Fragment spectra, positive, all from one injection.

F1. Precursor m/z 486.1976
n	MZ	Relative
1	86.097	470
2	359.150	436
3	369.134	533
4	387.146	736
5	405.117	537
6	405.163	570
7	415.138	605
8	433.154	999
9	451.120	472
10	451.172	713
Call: Composition C22H32NO11+; not identified further. (p = 0.97). It comes off at 237 s.
Fragment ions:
  415.138: C22H23O8+ (H9NO3 lost)
  405.163: C17H27NO10+•
  405.117: C20H21O9+ (C2H11NO2 lost)
  369.134: C21H21O6+
  359.150: C20H23O6+

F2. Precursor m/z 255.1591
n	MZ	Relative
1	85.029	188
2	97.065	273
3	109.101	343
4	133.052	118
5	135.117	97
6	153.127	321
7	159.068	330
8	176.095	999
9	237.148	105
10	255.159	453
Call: Ion C14H23O4+, likely [M+H]+ of C14H22O4; structure open. It comes off at 240 s.

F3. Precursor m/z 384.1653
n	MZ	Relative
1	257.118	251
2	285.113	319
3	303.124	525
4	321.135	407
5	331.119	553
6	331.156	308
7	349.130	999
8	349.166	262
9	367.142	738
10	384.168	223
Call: Ion C18H26NO8+, likely [M+NH4]+ of C18H22O8; structure open. It comes off at 240 s.

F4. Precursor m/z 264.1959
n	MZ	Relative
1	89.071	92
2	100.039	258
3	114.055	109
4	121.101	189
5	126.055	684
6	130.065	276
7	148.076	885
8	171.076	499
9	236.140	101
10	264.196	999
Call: Tentative composition C16H26NO2+. (p = 0.81). It comes off at 242 s.
Fragment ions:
  264.196: C16H26NO2+ precursor
  148.076: C9H10NO+
  130.065: C9H8N+
  126.055: C6H8NO2+
  121.101: C9H13+
  114.055: C5H8NO2+
  100.039: C4H6NO2+

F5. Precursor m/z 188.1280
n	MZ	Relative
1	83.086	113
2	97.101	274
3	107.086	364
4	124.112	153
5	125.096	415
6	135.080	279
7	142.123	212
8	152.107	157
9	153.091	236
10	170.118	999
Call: Tentatively 9-amino-9-oxononanoic acid, NC(=O)CCCCCCCC(=O)O (C9H17NO3, [M+H]+). Class: Fatty Acyls. (p = 0.53). It comes off at 248 s.
Fragment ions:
  170.118: C9H16NO2+ (H2O lost)
  153.091: C9H13O2+ (H2O + NH3 lost)
  152.107: C9H14NO+ (2 H2O lost)
  142.123: C8H16NO+ (CH2O2 lost)
  135.080: C9H11O+ (2 H2O + NH3 lost)
  125.096: C8H13O+ (CH5NO2 lost)
  124.112: C8H14N+ (CH2O2 + H2O lost)
  107.086: C8H11+ (CH7NO3 lost)
  97.101: C7H13+ (C2H5NO3 lost)
  83.086: C6H11+
Candidates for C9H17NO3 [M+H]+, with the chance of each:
  9-amino-9-oxononanoic acid, NC(=O)CCCCCCCC(=O)O, p=0.53
  8-amino-7-oxononanoic acid, CC(N)C(=O)CCCCCC(=O)O, p=0.07
  8-amino-2-methyl-8-oxooctanoic acid, CC(CCCCCC(N)=O)C(=O)O, p=0.05
  none of these, p=0.35

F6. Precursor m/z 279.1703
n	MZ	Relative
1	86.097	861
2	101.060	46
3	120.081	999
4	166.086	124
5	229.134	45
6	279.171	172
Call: Tentatively H-Leu-Phe-OH, CC(C)CC(N)C(=O)NC(Cc1ccccc1)C(=O)O or a related isomer (C15H22N2O3, [M+H]+). Class: Carboxylic acids and derivatives. (p = 0.51). It comes off at 249 s.
Fragment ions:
  279.171: C15H23N2O3+ precursor
  229.134: C14H17N2O+ (CH6O2 lost)
  166.086: C9H12NO2+
  120.081: C8H10N+
  101.060: C5H9O2+
  86.097: C5H12N+
Candidates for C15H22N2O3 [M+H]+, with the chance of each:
  H-Leu-Phe-OH, CC(C)CC(N)C(=O)NC(Cc1ccccc1)C(=O)O, p=0.51
  H-Ile-Phe, CCC(C)C(N)C(=O)NC(Cc1ccccc1)C(=O)O, p=0.06
  none of these, p=0.43

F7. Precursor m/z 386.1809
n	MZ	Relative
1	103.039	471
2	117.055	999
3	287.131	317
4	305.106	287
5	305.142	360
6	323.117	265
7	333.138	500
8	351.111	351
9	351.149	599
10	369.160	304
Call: Composition C18H28NO8+; not identified further. A better scan would help confirm this. Some main peaks are unassigned, so the spectrum may be mixed. It comes off at 250 s.

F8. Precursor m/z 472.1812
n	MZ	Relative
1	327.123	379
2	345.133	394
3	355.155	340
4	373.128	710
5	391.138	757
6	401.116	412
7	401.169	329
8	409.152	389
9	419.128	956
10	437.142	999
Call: Composition C21H30NO11+; not identified further. (p = 1.00). It comes off at 250 s.
Fragment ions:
  401.169: C18H27NO9+•
  373.128: C20H21O7+ (CH9NO4 lost)
  345.133: C19H21O6+
  327.123: C19H19O5+

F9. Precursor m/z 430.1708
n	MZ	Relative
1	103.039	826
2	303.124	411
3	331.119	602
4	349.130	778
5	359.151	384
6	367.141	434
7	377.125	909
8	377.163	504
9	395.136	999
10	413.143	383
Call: Ion C19H28NO10+, likely [M+NH4]+ of C19H24O10; structure open. It comes off at 251 s.

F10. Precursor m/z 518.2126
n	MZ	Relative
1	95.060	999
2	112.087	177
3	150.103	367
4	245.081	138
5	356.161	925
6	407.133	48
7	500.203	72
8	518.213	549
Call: Tentative composition C25H32N3O9+. (p = 0.52). It comes off at 253 s.
Fragment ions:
  518.213: C25H32N3O9+ precursor
  500.203: C25H30N3O8+ (H2O lost)
  407.133: C20H23O9+
  356.161: C19H22N3O4+
  245.081: C14H13O4+
  150.103: C8H12N3+
  112.087: C5H10N3+
  95.060: C5H7N2+

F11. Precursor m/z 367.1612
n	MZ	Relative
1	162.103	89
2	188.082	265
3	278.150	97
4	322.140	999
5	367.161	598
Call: Tentative composition C16H23N4O6+. (p = 0.76). It comes off at 260 s.
Fragment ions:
  367.161: C16H23N4O6+ precursor
  322.140: C15H20N3O5+ (CH3NO lost)
  278.150: C14H20N3O3+ (C2H3NO3 lost)
  188.082: C10H10N3O+
  162.103: C9H12N3+

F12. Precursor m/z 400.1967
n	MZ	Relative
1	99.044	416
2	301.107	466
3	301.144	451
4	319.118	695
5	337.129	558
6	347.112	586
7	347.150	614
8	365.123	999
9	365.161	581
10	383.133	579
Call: Ion C19H30NO8+, likely [M+NH4]+ of C19H26O8; structure open. (p = 0.93). It comes off at 261 s.
Fragment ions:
  347.150: C19H23O6+ (2 H2O + NH3 lost)
  337.129: C17H21O7+ (C2H9NO lost)
  319.118: C17H19O6+ (C2H11NO2 lost)
  301.144: C18H21O4+ (CH9NO4 lost)
  301.107: C17H17O5+ (C2H13NO3 lost)
  99.044: C5H7O2+

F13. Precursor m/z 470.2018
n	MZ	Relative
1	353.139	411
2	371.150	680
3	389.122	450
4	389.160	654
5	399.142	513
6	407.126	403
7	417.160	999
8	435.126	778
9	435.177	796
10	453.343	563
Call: Composition C22H32NO10+; not identified further. It comes off at 262 s.

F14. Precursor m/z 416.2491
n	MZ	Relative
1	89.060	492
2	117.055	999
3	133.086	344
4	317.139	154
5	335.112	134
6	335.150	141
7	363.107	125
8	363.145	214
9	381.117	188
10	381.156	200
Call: Tentatively COC(=O)COCCOCCOCCOCCOCCOCCOCCO or a related isomer (C17H34O10, [M+NH4]+). Class: Carboxylic acids and derivatives. (p = 0.52). It comes off at 265 s.
Fragment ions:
  133.086: C6H13O3+
  117.055: C5H9O3+
  89.060: C4H9O2+
Candidates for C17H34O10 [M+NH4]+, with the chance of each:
  COC(=O)COCCOCCOCCOCCOCCOCCOCCO, p=0.38
  none of these, p=0.62

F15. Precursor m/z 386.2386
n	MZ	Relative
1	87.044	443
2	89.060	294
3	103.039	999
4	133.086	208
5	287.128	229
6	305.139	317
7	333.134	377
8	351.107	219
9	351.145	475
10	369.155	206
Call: Ion C16H36NO9+, likely [M+NH4]+ of C16H32O9; structure open. Some main peaks are unassigned, so the spectrum may be mixed. It comes off at 267 s.

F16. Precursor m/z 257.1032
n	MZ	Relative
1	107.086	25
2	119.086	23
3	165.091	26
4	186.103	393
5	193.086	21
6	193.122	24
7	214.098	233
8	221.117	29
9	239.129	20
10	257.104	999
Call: Tentatively Lumiflavin, Cc1cc2nc3c(O)nc(=O)nc-3n(C)c2cc1C or a related isomer (C13H12N4O2, [M+H]+). (p = 0.52). It comes off at 271 s.
Fragment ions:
  257.104: C13H13N4O2+ precursor
  214.098: C12H12N3O+ (HNCO lost)
  186.103: C11H12N3+ (C2HNO2 lost)
  119.086: C9H11+
Candidates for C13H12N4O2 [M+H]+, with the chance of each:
  Lumiflavin, Cc1cc2nc3c(O)nc(=O)nc-3n(C)c2cc1C, p=0.18
  none of these, p=0.82

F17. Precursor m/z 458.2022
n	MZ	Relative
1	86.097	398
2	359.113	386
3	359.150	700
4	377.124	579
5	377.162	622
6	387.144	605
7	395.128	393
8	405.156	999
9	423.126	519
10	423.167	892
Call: Composition C21H32NO10+; not identified further. It comes off at 275 s.

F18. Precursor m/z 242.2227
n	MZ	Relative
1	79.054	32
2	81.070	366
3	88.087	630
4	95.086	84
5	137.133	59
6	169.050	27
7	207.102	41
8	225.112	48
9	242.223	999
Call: Tentative composition C13H28N3O+. (p = 0.78). It comes off at 276 s.
Fragment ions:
  242.223: C13H28N3O+ precursor
  137.133: C10H17+
  95.086: C7H11+
  88.087: C3H10N3+
  81.070: C6H9+
  79.054: C6H7+

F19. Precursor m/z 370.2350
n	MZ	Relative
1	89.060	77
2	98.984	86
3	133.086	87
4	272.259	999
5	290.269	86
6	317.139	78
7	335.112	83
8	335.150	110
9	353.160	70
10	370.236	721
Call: Precursor loses H3PO4 to 272.259. By mass alone: 133.086 C6H13O3+, 89.060 C4H9O2+. It comes off at 278 s.

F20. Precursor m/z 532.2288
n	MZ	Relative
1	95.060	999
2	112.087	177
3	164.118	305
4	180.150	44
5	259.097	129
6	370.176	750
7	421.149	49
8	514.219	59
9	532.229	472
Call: Precursor loses C6H10O5 to 370.176. Tentative formulas, best first: C26H34N3O9+ (score 0.65, explains 98%). The first would be C26H33N3O9 as [M+H]+. If C26H34N3O9+: main product ions: 514.219 C26H32N3O8+, 421.149 C21H25O9+, 370.176 C20H24N3O4+, 259.097 C15H15O4+, 180.150 C10H18N3+, 164.118 C9H14N3+, 112.087 C5H10N3+, 95.060 C5H7N2+. It comes off at 279 s.

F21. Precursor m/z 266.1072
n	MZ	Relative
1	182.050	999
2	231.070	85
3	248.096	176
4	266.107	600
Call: Likely CSc1nc(NCC=C(C)CO)c2[nH]cnc2n1 (C11H15N5OS, [M+H]+). Class: Imidazopyrimidines. (p = 0.80). It comes off at 280 s.
Fragment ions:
  266.107: C11H16N5OS+ precursor
  248.096: C11H14N5S+ (H2O lost)
  231.070: C11H11N4S+ (H2O + NH3 lost)
  182.050: C6H8N5S+ (C5H8O lost)
Candidates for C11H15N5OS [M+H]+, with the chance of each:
  CSc1nc(NCC=C(C)CO)c2[nH]cnc2n1, p=0.80
  none of these, p=0.20

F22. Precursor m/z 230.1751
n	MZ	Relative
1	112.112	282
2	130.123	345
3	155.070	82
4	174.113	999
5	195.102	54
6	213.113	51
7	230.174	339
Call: Likely Icaridin, CCC(C)OC(=O)N1CCCCC1CCO (C12H23NO3, [M+H]+). Class: Piperidines. (p = 0.81). It comes off at 283 s.
Fragment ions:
  230.174: C12H24NO3+ precursor
  174.113: C8H16NO3+ (C4H8 lost)
  130.123: C7H16NO+
  112.112: C7H14N+
Candidates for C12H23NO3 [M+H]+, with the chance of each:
  Icaridin, CCC(C)OC(=O)N1CCCCC1CCO, p=0.81
  none of these, p=0.19

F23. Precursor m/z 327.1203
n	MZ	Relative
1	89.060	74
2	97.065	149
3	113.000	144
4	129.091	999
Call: By mass alone: 129.091 C7H13O2+, 97.065 C6H9O+, 89.060 C4H9O2+. Tentative formulas, best first: C17H20NaO5+ (score 0.12, explains 86%). It comes off at 284 s.

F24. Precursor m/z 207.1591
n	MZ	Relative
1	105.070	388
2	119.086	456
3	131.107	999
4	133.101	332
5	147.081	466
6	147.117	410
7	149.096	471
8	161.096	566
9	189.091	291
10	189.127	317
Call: Ion C10H23O4+, likely [M+H]+ of C10H22O4; structure open. It comes off at 284 s.

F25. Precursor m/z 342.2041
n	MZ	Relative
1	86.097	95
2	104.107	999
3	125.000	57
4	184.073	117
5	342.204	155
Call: Ion C14H33NO6P+, likely [M+H]+ of C14H32NO6P; structure open. Class: Glycerophospholipids. (p = 0.81). It comes off at 285 s.
Fragment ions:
  342.204: C14H33NO6P+ precursor
  184.073: C5H15NO4P+
  125.000: C2H6O4P+
  104.107: C5H14NO+
  86.097: C5H12N+
Candidates, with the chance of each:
  CCCCCCOCC(O)COP(=O)([O-])OCC[N+](C)(C)C as [M+H]+ (in silico), p=0.14
  CCCOCC(COP(=O)(O)OCC[N+](C)(C)C)OCCC as [M+H]+, p=0.05
  CCCCCCOC(CO)COP(=O)([O-])OCC[N+](C)(C)C as [M+H]+ (in silico), p=0.03
  none of these, p=0.78

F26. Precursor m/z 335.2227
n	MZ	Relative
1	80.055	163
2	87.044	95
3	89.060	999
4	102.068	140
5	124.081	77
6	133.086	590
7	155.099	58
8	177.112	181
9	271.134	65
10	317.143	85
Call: Ion C20H31O4+, likely [M+H]+ of C20H30O4; structure open. (p = 0.79). It comes off at 288 s.
Fragment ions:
  87.044: C4H7O2+
Candidates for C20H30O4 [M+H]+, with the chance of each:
  Prostaglandin J2, CCCCCC(O)C=CC1C(=O)C=CC1CC=CCCCC(=O)O, p=0.10
  none of these, p=0.90

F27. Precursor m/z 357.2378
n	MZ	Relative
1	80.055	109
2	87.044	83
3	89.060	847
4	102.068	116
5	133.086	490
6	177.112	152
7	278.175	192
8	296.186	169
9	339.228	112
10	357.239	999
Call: Tentative composition C18H33N2O5+. A better scan would help confirm this. (p = 0.69). It comes off at 289 s.
Fragment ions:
  357.239: C18H33N2O5+ precursor
  339.228: C18H31N2O4+ (H2O lost)
  296.186: C16H26NO4+ (C2H7NO lost)
  278.175: C16H24NO3+ (C2H9NO2 lost)
  87.044: C4H7O2+

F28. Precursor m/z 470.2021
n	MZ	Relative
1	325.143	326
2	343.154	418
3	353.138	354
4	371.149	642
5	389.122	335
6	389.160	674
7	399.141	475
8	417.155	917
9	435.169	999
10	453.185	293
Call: Composition C22H32NO10+; not identified further. (p = 0.99). It comes off at 290 s.
Fragment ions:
  417.155: C22H25O8+ (2 H2O + NH3 lost)
  389.160: C21H25O7+ (CH7NO3 lost)
  371.149: C21H23O6+ (CH9NO4 lost)
  353.138: C21H21O5+
  343.154: C20H23O5+
  325.143: C20H21O4+

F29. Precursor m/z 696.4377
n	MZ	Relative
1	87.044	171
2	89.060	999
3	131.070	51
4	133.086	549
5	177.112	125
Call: Likely HO-PEG15-OH, OCCOCCOCCOCCOCCOCCOCCOCCOCCOCCOCCOCCOCCOCCOCCO (C30H62O16, [M+NH4]+). Class: Organooxygen compounds. (p = 0.89). It comes off at 292 s.
Fragment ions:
  177.112: C8H17O4+
  133.086: C6H13O3+
  131.070: C6H11O3+
  89.060: C4H9O2+
  87.044: C4H7O2+
Candidates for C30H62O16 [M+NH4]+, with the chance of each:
  HO-PEG15-OH, OCCOCCOCCOCCOCCOCCOCCOCCOCCOCCOCCOCCOCCOCCOCCO, p=0.89
  none of these, p=0.11

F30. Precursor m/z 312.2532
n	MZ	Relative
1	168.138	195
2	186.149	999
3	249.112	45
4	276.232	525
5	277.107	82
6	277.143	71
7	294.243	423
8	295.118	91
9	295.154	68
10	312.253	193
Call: Ion C18H34NO3+, likely [M+H]+ of C18H33NO3; structure open. (p = 0.77). It comes off at 293 s.
Fragment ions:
  312.253: C18H34NO3+ precursor
  294.243: C18H32NO2+ (H2O lost)
  276.232: C18H30NO+ (2 H2O lost)
  186.149: C10H20NO2+
  168.138: C10H18NO+

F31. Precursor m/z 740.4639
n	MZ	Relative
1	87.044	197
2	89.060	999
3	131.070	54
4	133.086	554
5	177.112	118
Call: Likely HO-PEG16-OH, OCCOCCOCCOCCOCCOCCOCCOCCOCCOCCOCCOCCOCCOCCOCCOCCO (C32H66O17, [M+NH4]+). Class: Organooxygen compounds. (p = 0.84). It comes off at 299 s.
Fragment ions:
  177.112: C8H17O4+
  133.086: C6H13O3+
  131.070: C6H11O3+
  89.060: C4H9O2+
  87.044: C4H7O2+
Candidates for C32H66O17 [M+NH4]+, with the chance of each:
  HO-PEG16-OH, OCCOCCOCCOCCOCCOCCOCCOCCOCCOCCOCCOCCOCCOCCOCCOCCO, p=0.84
  none of these, p=0.16

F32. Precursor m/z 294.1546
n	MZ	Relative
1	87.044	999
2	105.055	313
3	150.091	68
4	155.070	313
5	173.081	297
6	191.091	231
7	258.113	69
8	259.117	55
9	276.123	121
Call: Tentatively 3R-[3R-(3R-Hydroxybutyryloxy)-butyryloxy)buteric acid, CC(O)CC(=O)OC(C)CC(=O)OC(C)CC(=O)O (C12H20O7, [M+NH4]+). Class: Carboxylic acids and derivatives. (p = 0.70). It comes off at 301 s.
Fragment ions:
  259.117: C12H19O6+ (H2O + NH3 lost)
  191.091: C8H15O5+
  173.081: C8H13O4+
  155.070: C8H11O3+
  150.091: C9H12NO+
  105.055: C4H9O3+
  87.044: C4H7O2+
Candidates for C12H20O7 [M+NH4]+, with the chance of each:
  3R-[3R-(3R-Hydroxybutyryloxy)-butyryloxy)buteric acid, CC(O)CC(=O)OC(C)CC(=O)OC(C)CC(=O)O, p=0.70
  none of these, p=0.30

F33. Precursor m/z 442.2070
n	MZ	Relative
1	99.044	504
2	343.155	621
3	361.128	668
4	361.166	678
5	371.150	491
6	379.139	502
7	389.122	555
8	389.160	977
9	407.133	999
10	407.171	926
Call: Ion C21H32NO9+, likely [M+NH4]+ of C21H28O9; structure open. (p = 0.89). It comes off at 302 s.
Fragment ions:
  407.171: C21H27O8+ (H2O + NH3 lost)
  389.160: C21H25O7+ (2 H2O + NH3 lost)
  379.139: C19H23O8+ (C2H9NO lost)
  371.150: C21H23O6+ (H9NO3 lost)
  361.166: C20H25O6+ (CH7NO3 lost)
  361.128: C19H21O7+ (C2H11NO2 lost)
  343.155: C20H23O5+ (CH9NO4 lost)
  99.044: C5H7O2+

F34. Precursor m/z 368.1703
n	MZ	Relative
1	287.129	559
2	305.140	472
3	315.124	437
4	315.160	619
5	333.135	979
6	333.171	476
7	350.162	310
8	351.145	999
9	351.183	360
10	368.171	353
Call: Ion C18H26NO7+, likely [M+NH4]+ of C18H22O7; structure open. It comes off at 302 s.

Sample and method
Source given for the study: environmental samples
MS platform: Q Exactive
Study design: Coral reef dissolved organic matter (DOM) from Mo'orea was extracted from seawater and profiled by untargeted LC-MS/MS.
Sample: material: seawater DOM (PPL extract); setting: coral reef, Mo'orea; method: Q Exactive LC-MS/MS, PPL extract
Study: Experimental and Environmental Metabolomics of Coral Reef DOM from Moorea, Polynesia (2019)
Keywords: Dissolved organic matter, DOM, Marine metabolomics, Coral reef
